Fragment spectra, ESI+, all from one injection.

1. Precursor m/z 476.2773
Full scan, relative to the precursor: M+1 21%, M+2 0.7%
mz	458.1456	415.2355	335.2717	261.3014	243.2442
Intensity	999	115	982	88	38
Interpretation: Best ion formula, uncertain: C23H43NO7P+. This scan alone may not settle the call. Some main peaks are unassigned, so the spectrum may be mixed. tR 2287 s. Collision energy 35.

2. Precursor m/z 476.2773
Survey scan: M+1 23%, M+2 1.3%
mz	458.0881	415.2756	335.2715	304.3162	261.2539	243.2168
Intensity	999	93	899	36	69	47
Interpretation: Best ion formula, uncertain: C23H43NO7P+. This scan alone may not settle the call. Some main peaks are unassigned, so the spectrum may be mixed. tR 2288 s. Collision energy 35.

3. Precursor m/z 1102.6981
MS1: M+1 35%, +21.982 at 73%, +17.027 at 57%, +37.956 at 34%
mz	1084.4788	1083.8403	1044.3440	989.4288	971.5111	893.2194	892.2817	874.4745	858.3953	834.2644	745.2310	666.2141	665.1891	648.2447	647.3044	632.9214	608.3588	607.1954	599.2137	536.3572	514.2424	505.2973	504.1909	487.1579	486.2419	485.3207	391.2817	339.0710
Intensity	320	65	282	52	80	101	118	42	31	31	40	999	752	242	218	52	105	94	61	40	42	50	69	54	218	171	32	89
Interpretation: Tentatively Aureobasidin A, CCC(C)C1NC(=O)C2CCCN2C(=O)C(Cc2ccccc2)N(C)C(=O)C(Cc2ccccc2)NC(=O)C(C(C)C)N(C)C(=O)C(C(C)CC)OC(=O)C(C(C)(C)O)N(C)C(=O)C(CC(C)C)NC(=O)C(C(C)C)N(C)C1=O or a related isomer (C60H92N8O11, [M+H]+). The selected precursor is its M+1 isotope peak. Estimated probability 0.52. tR 2295 s. Collision energy 35.

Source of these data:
Source given for the study: Spinacia oleracea
Mass spectrometer: LTQ-FT (Thermo Fisher Scientific)
Sample metadata: tissue: leaf; organism: Spinacia oleracea; treatment: no film; cultivar: Nihon
Repository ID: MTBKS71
